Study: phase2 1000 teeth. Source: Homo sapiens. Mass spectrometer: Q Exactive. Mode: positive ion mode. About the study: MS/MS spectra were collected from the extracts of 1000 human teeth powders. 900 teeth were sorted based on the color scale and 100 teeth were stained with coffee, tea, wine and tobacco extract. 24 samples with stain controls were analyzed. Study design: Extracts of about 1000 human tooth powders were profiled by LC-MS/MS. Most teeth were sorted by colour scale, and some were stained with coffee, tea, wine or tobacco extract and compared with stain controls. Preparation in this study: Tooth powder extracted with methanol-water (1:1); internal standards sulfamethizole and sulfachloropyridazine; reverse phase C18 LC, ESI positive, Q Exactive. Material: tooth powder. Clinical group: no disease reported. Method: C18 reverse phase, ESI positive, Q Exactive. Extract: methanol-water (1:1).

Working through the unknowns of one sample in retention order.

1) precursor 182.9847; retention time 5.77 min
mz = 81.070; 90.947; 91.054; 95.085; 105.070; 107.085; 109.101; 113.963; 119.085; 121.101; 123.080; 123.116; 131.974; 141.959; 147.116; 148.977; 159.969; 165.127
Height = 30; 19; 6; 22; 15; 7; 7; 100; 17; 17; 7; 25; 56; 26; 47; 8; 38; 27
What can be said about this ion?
Likely inorganic or metal-containing ion. A better scan would help confirm this.

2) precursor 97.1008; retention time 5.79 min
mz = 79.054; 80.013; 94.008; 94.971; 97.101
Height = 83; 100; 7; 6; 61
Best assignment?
Ion formula probably C7H13+.

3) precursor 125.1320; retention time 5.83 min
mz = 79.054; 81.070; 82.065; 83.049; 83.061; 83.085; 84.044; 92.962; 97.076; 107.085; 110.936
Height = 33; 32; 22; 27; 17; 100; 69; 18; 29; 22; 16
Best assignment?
Ion formula probably C9H17+.

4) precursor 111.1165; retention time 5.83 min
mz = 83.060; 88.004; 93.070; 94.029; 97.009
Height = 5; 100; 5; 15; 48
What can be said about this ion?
Ion formula C8H15+; adduct and structure open. Possibly formed in the source. Some main peaks are unassigned, so the spectrum may be mixed.

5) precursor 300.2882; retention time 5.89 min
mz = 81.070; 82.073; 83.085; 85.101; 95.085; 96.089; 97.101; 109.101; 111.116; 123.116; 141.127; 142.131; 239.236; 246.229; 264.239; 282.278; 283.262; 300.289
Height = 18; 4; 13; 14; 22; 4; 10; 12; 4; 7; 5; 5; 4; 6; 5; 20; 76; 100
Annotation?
Likely Palmitoylethanolamide, CCCCCCCCCCCCCCCC(=O)NCCO or a close isomer (C18H37NO2, [M+H]+). Class: Organonitrogen compounds.
Structure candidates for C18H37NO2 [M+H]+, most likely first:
- 0.74 Palmitoylethanolamide, CCCCCCCCCCCCCCCC(=O)NCCO
- 0.04 2-aminoethyl hexadecanoate, CCCCCCCCCCCCCCCC(=O)OCCN
- 0.22 none of these
Fragment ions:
- 81.070 C6H9+
- 83.085 C6H11+
- 85.101 C6H13+
- 95.085 C7H11+
- 97.101 C7H13+
- 109.101 C8H13+ loss of C10H25NO2
- 111.116 C8H15+ loss of C10H23NO2
- 123.116 C9H15+ loss of C9H23NO2
- 141.127 C9H17O+ loss of C9H21NO
- 239.236 C16H31O+ loss of C2H7NO
- 282.278 C18H36NO+ loss of H2O
- 283.262 C18H35O2+ loss of NH3
- 300.289 precursor

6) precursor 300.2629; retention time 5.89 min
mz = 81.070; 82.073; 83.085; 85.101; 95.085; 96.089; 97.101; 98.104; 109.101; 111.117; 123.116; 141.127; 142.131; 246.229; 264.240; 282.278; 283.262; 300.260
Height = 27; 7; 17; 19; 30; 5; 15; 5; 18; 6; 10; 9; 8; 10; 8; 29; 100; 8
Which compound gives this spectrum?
Tentative formulas, best first: C16H34N3O2+ (score 0.68, explains 67%). If right, neutral C16H33N3O2, [M+H]+. If C16H34N3O2+: fragments: 141.127 C9H17O+, 123.116 C9H15+, 111.117 C8H15+, 109.101 C8H13+, 97.101 C7H13+, 95.085 C7H11+, 85.101 C6H13+, 83.085 C6H11+, 81.070 C6H9+. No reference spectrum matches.

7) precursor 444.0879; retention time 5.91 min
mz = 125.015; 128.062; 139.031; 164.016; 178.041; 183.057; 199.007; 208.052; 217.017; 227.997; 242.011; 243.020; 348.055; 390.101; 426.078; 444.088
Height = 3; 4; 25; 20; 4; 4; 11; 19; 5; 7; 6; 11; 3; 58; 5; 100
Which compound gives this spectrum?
No confident formula. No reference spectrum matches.

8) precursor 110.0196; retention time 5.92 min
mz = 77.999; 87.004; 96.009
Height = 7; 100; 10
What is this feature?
Reads as magnesium adduct ion (MgC2H4N3O+).

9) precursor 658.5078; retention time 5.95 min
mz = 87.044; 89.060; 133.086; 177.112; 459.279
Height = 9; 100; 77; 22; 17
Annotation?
Likely formula C33H68O11 ([M+NH4]+, ion C33H72NO11+). Class: Organooxygen compounds.
Structure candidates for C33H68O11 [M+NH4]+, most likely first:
- 0.23 C13-Alcohol-10-ethoxylate, CCCCCCCCCCCCCOCCOCCOCCOCCOCCOCCOCCOCCOCCOCCO
- 0.20 CCCCCCCCCCCC(C)OCCOCCOCCOCCOCCOCCOCCOCCOCCOCCO
- 0.05 CC(C)CCCCCCCCCCOCCOCCOCCOCCOCCOCCOCCOCCOCCOCCO
- 0.52 none of these
Fragment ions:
- 87.044 C4H7O2+
- 89.060 C4H9O2+
- 133.086 C6H13O3+
- 177.112 C8H17O4+
- 459.279 C20H43O11+ loss of C13H29N

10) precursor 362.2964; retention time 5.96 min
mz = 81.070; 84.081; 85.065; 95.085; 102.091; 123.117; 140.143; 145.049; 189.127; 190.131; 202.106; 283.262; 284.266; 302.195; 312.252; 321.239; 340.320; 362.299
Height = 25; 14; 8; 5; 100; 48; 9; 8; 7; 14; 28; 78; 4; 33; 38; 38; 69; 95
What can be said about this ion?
Small ions: 140.143 C9H18N+, 123.117 C9H15+, 102.091 C5H12NO+, 85.065 C5H9O+, 84.081 C5H10N+, 81.070 C6H9+. No confident formula. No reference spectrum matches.

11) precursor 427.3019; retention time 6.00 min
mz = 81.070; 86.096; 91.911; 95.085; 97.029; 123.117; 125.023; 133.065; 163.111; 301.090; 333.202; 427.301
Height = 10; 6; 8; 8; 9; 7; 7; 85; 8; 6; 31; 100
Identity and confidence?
Ion formula probably C22H44NaO6+. Another ion of the same compound would help confirm this.
Fragment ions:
- 81.070 C6H9+
- 95.085 C7H11+
- 97.029 C5H5O2+
- 123.117 C9H15+
- 125.023 C6H5O3+
- 133.065 C9H9O+
- 163.111 C11H15O+
- 427.301 precursor

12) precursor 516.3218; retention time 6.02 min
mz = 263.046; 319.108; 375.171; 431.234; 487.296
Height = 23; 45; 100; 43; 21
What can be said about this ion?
Ion formula probably C32H42N3O3+. A better scan would help confirm this.

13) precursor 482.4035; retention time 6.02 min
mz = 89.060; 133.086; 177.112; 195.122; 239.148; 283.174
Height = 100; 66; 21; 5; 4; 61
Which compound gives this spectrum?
Likely formula C25H52O7 ([M+NH4]+, ion C25H56NO7+). Class: Organooxygen compounds.
Structure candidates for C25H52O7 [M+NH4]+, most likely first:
- 0.27 CCCCCCCCCCCCCOCCOCCOCCOCCOCCOCCO
- 0.08 CCCCCCCCCCCC(C)OCCOCCOCCOCCOCCOCCO (in silico)
- 0.65 none of these
Fragment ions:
- 195.122 C8H19O5+
- 239.148 C10H23O6+
- 283.174 C12H27O7+ loss of C13H29N

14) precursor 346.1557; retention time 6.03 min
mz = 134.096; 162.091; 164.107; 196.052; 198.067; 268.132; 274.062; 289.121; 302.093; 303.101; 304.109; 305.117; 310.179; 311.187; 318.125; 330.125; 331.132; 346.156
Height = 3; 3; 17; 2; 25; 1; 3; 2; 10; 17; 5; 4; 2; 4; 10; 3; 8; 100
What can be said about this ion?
Likely formula C20H24ClNO2 ([M+H]+, ion C20H25ClNO2+).
Structure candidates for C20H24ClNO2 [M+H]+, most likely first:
- 0.11 CC1=CC(=O)C(C(C)C)=CC1=Nc1cc(C(C)C)c(O)c(Cl)c1C (in silico)
- 0.89 none of these
Fragment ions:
- 134.096 C9H12N+
- 162.091 C10H12NO+ loss of C10H13ClO
- 164.107 C10H14NO+ loss of C10H11ClO
- 196.052 C10H11ClNO+ loss of C10H14O
- 198.067 C10H13ClNO+ loss of C10H12O
- 268.132 C17H18NO2+ loss of C3H7Cl
- 274.062 C15H13ClNO2+ loss of C5H12
- 302.093 C17H17ClNO2+ loss of C3H8
- 303.101 C17H18ClNO2+•
- 304.109 C17H19ClNO2+ loss of C3H6
- 305.117 C17H20ClNO2+•
- 310.179 C20H24NO2+ loss of HCl
- 311.187 C20H25NO2+•
- 318.125 C18H21ClNO2+ loss of C2H4
- 330.125 C19H21ClNO2+ loss of CH4
- 331.132 C19H22ClNO2+•
- 346.156 precursor

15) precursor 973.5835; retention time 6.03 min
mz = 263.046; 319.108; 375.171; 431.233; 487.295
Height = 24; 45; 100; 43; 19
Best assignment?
Ion formula probably C58H87O8P2+.
Structure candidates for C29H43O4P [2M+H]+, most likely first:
- 0.30 CC(C)(C)c1cc2c(c(C(C)(C)C)c1)OP(=O)(O)Oc1c(cc(C(C)(C)C)cc1C(C)(C)C)C2
- 0.70 none of these
Fragment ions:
- 263.046 C13H12O4P+
- 319.108 C17H20O4P+
- 375.171 C21H28O4P+
- 431.233 C25H36O4P+
